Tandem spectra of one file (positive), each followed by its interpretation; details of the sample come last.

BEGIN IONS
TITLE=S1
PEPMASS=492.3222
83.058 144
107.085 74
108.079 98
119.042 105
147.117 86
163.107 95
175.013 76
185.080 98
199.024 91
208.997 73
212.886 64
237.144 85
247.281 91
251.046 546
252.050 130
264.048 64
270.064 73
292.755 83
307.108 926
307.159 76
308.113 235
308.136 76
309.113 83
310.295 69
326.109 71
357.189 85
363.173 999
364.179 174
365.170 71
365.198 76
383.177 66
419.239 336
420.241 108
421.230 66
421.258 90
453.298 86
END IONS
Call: Best ion formula, uncertain: C30H42N3O3+. Retention 8.3 min.
Assigned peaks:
- 107.085 C8H11+
- 147.117 C11H15+
- 163.107 C6H15N2O3+
- 307.108 C18H15N2O3+
- 363.173 C22H23N2O3+

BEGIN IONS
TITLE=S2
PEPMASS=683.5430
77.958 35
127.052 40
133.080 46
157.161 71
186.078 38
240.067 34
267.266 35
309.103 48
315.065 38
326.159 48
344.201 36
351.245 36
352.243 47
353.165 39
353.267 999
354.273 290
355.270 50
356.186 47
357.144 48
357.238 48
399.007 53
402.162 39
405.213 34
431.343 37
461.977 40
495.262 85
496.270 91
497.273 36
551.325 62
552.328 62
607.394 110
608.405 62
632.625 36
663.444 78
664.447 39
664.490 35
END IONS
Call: The ion is C38H76NaO8+. A better scan would help confirm this. Retention 8.4 min.

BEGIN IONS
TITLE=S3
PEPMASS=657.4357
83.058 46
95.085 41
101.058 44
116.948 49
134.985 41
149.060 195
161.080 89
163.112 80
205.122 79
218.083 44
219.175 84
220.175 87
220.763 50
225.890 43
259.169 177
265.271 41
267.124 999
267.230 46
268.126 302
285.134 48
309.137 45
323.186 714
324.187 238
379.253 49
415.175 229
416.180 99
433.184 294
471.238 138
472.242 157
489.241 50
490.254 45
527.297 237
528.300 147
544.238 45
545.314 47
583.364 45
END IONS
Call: [M+H]+ of C39H60O8; best candidate, uncertain: CC(C)(C)c1cc(CCC(=O)OCC(CO)(CO)COC(=O)CCc2cc(C(C)(C)C)c(O)c(C(C)(C)C)c2)cc(C(C)(C)C)c1O. Class: Benzene and substituted derivatives. Retention 8.5 min.
Assigned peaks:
- 95.085 C7H11+
- 149.060 C9H9O2+
- 161.080 C7H13O4+
- 163.112 C11H15O+
- 205.122 C13H17O2+
- 219.175 C15H23O+
- 259.169 C17H23O2+
- 267.124 C14H19O5+
- 267.230 C17H31O2+
- 285.134 C14H21O6+
- 323.186 C18H27O5+
- 415.175 C23H27O7+
- 433.184 C23H29O8+
- 471.238 C27H35O7+
- 527.297 C31H43O7+
- 545.314 C31H45O8+
- 583.364 C35H51O7+ (C4H10O lost)
Ranked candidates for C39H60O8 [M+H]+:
- CC(C)(C)c1cc(CCC(=O)OCC(CO)(CO)COC(=O)CCc2cc(C(C)(C)C)c(O)c(C(C)(C)C)c2)cc(C(C)(C)C)c1O, p=0.63
- CC(C)(C)c1cc(CCC(=O)OCC(C)(COC(=O)CCc2cc(C(C)(C)C)c(O)c(C(C)(C)C)c2)C(O)O)cc(C(C)(C)C)c1O, p=0.07
- none of these, p=0.30

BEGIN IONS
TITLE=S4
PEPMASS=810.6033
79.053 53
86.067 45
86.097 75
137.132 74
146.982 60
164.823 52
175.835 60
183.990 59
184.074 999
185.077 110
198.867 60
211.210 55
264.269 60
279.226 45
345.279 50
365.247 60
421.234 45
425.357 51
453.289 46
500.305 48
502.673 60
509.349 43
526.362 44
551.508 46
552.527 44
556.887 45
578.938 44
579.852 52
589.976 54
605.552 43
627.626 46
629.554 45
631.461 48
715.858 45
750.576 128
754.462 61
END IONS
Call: C46H85NO8P+; most likely C46H84NO8P as [M+H]+. No structure assigned. Class: Glycerophospholipids. Retention 8.6 min.
Assigned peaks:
- 79.053 C6H7+
- 86.097 C5H12N+
- 137.132 C10H17+
- 184.074 C5H15NO4P+
- 264.269 C18H34N+
- 345.279 C23H37O2+
- 605.552 C39H73O4+
- 629.554 C41H73O4+
- 750.576 C44H81NO6P+ (C2H4O2 lost)

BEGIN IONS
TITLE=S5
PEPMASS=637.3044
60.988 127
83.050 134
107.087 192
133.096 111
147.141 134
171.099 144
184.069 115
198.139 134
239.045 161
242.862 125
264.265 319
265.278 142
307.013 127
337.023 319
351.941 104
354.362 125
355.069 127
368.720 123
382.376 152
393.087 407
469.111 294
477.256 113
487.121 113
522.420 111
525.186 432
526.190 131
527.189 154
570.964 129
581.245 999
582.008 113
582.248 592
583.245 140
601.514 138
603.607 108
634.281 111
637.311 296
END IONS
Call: Best ion formula, uncertain: C23H46N6NaO13+. A better scan would help confirm this. Retention 8.7 min.
Assigned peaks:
- 83.050 C5H7O+
- 264.265 C16H35NNa+
- 469.111 C11H22N6NaO13+
- 527.189 C15H32N6NaO13+

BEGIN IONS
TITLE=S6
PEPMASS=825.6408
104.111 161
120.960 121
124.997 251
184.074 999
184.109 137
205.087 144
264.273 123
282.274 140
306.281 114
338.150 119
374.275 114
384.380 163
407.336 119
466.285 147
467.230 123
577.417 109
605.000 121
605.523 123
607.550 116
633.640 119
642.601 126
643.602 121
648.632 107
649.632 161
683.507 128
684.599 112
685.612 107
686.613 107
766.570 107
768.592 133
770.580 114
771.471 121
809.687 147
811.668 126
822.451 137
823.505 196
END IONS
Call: Best ion formula, uncertain: C45H91N2NaO7P+. Another ion of the same compound would help confirm this. Retention 9.1 min.
Assigned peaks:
- 124.997 C2H2N2NaO3+
- 306.281 C20H36NO+
- 683.507 C36H73N2NaO6P+
- 686.613 C44H80NO4+
- 766.570 C42H82NNaO7P+ (C3H9N lost)
- 768.592 C42H84NNaO7P+ (C3H7N lost)

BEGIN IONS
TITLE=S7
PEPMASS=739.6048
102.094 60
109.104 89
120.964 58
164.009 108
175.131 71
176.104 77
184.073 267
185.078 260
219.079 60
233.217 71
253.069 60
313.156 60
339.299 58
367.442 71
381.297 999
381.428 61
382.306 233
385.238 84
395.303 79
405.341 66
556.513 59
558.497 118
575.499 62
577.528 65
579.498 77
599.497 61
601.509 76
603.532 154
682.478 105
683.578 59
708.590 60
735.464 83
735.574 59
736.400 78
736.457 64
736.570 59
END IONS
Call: The ion is C42H84NaO8+. A better scan would help confirm this. Retention 9.2 min.
Assigned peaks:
- 185.078 C7H14NaO4+
- 395.303 C20H43O7+
- 575.499 C35H68NaO4+
- 579.498 C34H68NaO5+
- 601.509 C35H69O7+

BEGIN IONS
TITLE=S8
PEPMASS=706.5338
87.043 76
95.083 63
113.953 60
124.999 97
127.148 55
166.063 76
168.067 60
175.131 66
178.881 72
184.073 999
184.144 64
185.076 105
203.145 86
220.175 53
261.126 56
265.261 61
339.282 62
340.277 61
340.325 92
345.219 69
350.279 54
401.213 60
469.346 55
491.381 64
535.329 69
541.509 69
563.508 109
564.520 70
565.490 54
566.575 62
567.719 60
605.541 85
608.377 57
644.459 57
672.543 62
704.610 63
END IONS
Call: A weak lead: PC 30:0, C38H76NO8P, [M+H]+. Retention 9.3 min.
Assigned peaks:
- 87.043 C4H7O2+
- 124.999 C2H6O4P+
- 127.148 C9H19+
- 166.063 C5H13NO3P+
- 184.073 C5H15NO4P+
- 203.145 C14H19O+
- 350.279 C18H41NO3P+
- 563.508 C36H67O4+

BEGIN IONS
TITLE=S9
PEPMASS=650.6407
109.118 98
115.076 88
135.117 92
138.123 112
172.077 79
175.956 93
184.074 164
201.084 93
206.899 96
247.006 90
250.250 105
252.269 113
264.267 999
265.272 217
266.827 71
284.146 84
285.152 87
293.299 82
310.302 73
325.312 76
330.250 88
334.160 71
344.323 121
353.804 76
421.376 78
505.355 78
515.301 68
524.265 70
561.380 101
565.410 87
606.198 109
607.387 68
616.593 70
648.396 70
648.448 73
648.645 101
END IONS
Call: A weak lead: Cer 42:1;O2, C42H83NO3, [M+H]+. Retention 9.3 min.
Assigned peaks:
- 115.076 C6H11O2+
- 135.117 C10H15+
- 252.269 C17H34N+
- 264.267 C18H34N+
- 325.312 C21H41O2+

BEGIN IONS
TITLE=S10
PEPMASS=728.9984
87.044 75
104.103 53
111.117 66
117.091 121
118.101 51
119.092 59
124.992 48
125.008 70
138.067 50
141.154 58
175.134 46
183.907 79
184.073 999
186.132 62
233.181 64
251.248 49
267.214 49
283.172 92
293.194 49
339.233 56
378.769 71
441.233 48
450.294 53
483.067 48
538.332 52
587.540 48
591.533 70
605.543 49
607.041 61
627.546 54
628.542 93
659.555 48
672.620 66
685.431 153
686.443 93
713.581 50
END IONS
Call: Small ions: 111.117 C8H15+, 87.044 C4H7O2+. Retention 9.4 min.

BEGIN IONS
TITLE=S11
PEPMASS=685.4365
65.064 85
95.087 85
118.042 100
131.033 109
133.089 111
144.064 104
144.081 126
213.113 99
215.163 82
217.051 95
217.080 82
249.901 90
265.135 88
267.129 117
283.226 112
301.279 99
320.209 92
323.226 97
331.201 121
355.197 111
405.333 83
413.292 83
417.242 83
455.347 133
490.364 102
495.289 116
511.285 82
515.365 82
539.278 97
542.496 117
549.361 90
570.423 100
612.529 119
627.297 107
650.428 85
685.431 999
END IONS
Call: Best ion formula, uncertain: C42H63NaO4P+. Another ion of the same compound would help confirm this. Retention 9.4 min.

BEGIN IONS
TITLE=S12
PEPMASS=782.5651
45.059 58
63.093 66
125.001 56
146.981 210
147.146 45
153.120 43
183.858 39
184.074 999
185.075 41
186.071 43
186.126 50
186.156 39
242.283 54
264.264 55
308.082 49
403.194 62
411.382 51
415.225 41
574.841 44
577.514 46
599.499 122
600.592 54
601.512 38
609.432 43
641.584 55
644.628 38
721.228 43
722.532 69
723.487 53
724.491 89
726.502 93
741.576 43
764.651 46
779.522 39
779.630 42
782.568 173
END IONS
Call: Best ion formula, uncertain: C42H82NNaO8P+. Class: Glycerophospholipids. Retention 9.5 min.
Assigned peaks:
- 146.981 C2H5NaO4P+
- 242.283 C16H36N+
- 264.264 C16H35NNa+
- 411.382 C26H51O3+
- 600.592 C37H78NO4+
- 641.584 C41H78NaO3+
- 723.487 C39H73NaO8P+ (C3H9N lost)
- 724.491 C38H72NNaO8P+ (C4H10 lost)
- 726.502 C38H74NNaO8P+ (C4H8 lost)
- 782.568 C42H82NNaO8P+ (precursor)

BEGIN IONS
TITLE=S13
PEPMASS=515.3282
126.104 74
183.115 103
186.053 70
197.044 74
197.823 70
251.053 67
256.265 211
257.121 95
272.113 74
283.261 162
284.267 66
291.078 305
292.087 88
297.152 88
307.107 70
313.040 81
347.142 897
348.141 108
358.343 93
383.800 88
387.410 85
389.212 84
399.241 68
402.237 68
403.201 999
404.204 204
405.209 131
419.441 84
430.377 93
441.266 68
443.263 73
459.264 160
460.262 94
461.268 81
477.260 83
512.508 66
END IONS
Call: Best ion formula, uncertain: C31H48O4P+. Retention 9.5 min.
Assigned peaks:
- 183.115 C7H20O3P+
- 291.078 C15H16O4P+
- 347.142 C19H24O4P+
- 403.201 C23H32O4P+
- 459.264 C27H40O4P+ (C4H8 lost)

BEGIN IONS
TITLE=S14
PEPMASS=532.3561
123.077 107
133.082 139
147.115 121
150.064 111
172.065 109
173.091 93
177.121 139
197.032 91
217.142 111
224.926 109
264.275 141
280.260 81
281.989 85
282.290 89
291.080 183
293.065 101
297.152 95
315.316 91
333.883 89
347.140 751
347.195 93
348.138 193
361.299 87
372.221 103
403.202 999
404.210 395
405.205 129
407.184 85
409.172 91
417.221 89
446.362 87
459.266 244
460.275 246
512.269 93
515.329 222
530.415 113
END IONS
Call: Best ion formula, uncertain: C33H46N3O3+. A better scan would help confirm this. Retention 9.6 min.
Assigned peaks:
- 123.077 C3H11N2O3+
- 173.091 C7H13N2O3+
- 282.290 C17H36N3+
- 347.140 C21H19N2O3+
- 403.202 C25H27N2O3+
- 417.221 C26H29N2O3+
- 459.266 C29H35N2O3+ (C4H11N lost)
- 515.329 C33H43N2O3+ (NH3 lost)

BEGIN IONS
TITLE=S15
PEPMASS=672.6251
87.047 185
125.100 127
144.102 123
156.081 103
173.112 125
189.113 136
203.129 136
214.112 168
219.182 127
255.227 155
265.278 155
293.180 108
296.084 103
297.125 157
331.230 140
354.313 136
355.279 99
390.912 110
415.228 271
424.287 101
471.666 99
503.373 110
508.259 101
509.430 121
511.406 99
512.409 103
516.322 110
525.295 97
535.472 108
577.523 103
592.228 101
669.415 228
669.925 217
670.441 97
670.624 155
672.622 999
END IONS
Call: Best ion formula, uncertain: C42H83NNaO3+. Another ion of the same compound would help confirm this. Some main peaks are unassigned, so the spectrum may be mixed. Retention 9.6 min.

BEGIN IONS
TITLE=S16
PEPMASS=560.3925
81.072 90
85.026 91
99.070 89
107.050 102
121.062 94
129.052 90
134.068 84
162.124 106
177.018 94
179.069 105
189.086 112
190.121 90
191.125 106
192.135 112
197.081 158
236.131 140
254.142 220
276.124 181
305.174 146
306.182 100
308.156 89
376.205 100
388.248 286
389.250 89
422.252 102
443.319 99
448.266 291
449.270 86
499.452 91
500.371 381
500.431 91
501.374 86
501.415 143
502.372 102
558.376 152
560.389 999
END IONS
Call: C31H55NNaO6+; most likely C31H55NO6 as [M+Na]+. No structure assigned. A better scan would help confirm this. Retention 9.7 min.
Assigned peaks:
- 85.026 C2H6NaO2+
- 107.050 C7H7O+
- 121.062 C6H10NaO+
- 129.052 C4H10NaO3+
- 162.124 C9H17NNa+
- 177.018 C9H5O4+
- 190.121 C10H17NNaO+
- 192.135 C10H19NNaO+
- 197.081 C10H13O4+
- 276.124 C15H18NO4+
- 388.248 C21H35NNaO4+
- 443.319 C28H43O4+
- 448.266 C23H39NNaO6+
- 500.371 C29H51NNaO4+ (C2H4O2 lost)
- 560.389 C31H55NNaO6+ (precursor)

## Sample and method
Species named by the depositors: Homo sapiens
Instrument: maXis
Study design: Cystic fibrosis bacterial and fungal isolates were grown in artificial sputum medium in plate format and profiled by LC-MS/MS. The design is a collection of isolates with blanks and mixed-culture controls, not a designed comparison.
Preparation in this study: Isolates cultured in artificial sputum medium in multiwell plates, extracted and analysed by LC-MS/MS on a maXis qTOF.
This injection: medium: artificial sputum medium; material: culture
Title: CF Strains ASM Media
